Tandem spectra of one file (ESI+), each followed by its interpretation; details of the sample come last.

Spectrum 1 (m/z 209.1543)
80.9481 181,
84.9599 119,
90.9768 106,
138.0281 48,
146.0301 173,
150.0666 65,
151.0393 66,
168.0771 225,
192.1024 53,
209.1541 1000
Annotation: Unassigned. RT 295 s.

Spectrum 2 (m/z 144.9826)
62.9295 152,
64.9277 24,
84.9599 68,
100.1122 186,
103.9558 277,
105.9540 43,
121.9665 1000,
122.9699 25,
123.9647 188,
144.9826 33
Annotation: Reads as inorganic or metal-containing ion. RT 315 s.

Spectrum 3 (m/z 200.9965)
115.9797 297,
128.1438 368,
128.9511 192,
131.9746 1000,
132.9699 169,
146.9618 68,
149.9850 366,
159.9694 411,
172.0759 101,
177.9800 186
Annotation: Reads as inorganic or metal-containing ion. RT 312 s.

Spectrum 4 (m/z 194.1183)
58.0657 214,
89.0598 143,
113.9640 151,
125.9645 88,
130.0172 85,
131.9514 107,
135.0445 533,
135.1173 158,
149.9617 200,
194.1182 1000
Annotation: Ion C11H16NO2+, likely [M+H]+ of C11H15NO2; structure open. RT 299 s.
Peak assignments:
- m/z 58.0657 C3H8N+
- m/z 135.0445 C8H7O2+ (C3H9N lost)
- m/z 135.1173 C10H15+ (CHNO2 lost)
- m/z 194.1182 precursor
Ranked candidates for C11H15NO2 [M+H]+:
- 1,3-Benzodioxolylbutanamine, CCC(N)Cc1ccc2c(c1)OCO2, p=0.07
- CNC(C)Cc1cccc(C(=O)O)c1 (in silico), p=0.03
- other, p=0.90

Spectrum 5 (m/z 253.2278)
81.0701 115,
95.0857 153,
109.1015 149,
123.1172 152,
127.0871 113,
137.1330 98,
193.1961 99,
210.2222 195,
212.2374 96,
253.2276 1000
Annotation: Tentative composition C15H29N2O+. RT 305 s.
Peak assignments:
- m/z 81.0701 C6H9+
- m/z 95.0857 C7H11+
- m/z 109.1015 C8H13+
- m/z 123.1172 C9H15+
- m/z 127.0871 C6H11N2O+
- m/z 137.1330 C10H17+
- m/z 193.1961 C14H25+ (CH4N2O lost)
- m/z 210.2222 C14H28N+ (HNCO lost)
- m/z 253.2276 precursor
Ranked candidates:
- CC1(C)C2CCC(C2)C1(C)NC(=O)C[N+](C)(C)C as [M]+, p=0.08
- [(3Z)-8-methyltrideca-3,7-dienyl]urea, CCCCCC(C)=CCCC=CCCNC(N)=O as [M+H]+, p=0.05
- CC=CCCNC(=O)C1CCC(N)C(C)C1(C)C as [M+H]+, p=0.03
- other, p=0.84

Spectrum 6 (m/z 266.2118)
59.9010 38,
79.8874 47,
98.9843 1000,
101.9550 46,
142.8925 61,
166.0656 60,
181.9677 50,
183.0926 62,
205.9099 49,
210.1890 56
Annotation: Tentative composition C16H28NO2+. Much of the strong signal is not assigned to this ion. RT 317 s.

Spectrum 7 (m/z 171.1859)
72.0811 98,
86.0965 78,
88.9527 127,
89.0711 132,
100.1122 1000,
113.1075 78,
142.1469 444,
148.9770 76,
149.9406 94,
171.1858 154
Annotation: Ion C10H23N2+, likely [M+H]+ of C10H22N2; structure open. RT 306 s.
Peak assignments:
- m/z 72.0811 C4H10N+ (C6H13N lost)
- m/z 86.0965 C5H12N+ (C5H11N lost)
- m/z 100.1122 C6H14N+ (C4H9N lost)
- m/z 113.1075 C6H13N2+ (C4H10 lost)
- m/z 171.1858 precursor
Ranked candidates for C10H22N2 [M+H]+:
- N,N,N',N'-tetraethylethene-1,2-diamine, CCN(C=CN(CC)CC)CC, p=0.17
- other, p=0.83

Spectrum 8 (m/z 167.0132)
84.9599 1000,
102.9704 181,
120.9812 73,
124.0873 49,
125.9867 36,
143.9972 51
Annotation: Reads as inorganic or metal-containing ion. RT 307 s.

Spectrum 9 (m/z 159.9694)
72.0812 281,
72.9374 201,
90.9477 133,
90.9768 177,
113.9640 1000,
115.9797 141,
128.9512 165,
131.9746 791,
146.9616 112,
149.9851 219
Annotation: Reads as inorganic or metal-containing ion. RT 314 s.

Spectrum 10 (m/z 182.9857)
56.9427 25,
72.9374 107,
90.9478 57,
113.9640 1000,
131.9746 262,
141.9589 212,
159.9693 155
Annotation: Reads as inorganic or metal-containing ion. RT 298 s.

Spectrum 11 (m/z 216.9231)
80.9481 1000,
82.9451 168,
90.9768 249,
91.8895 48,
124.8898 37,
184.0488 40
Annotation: Reads as salt cluster ion (C2O2ClF3Na3+). RT 293 s.

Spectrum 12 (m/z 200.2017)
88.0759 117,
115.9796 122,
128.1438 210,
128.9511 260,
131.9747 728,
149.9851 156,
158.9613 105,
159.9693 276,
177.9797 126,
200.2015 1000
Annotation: Ion C12H26NO+, likely [M+H]+ of C12H25NO; structure open. Much of the strong signal is not assigned to this ion. RT 308 s.

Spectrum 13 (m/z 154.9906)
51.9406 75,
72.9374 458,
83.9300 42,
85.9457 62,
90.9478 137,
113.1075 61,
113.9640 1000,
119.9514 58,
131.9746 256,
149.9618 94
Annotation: Reads as inorganic or metal-containing ion. RT 294 s.

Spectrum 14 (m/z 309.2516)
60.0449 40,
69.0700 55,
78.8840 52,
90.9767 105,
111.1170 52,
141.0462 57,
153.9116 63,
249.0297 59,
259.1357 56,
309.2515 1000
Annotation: Tentative composition C16H34N2NaO2+. This ion alone may not settle the call. RT 304 s.

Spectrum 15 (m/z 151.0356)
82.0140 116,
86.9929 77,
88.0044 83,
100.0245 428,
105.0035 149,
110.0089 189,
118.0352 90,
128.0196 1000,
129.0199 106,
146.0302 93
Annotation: Reads as magnesium adduct ion (MgC5H7N2O2+). RT 316 s.
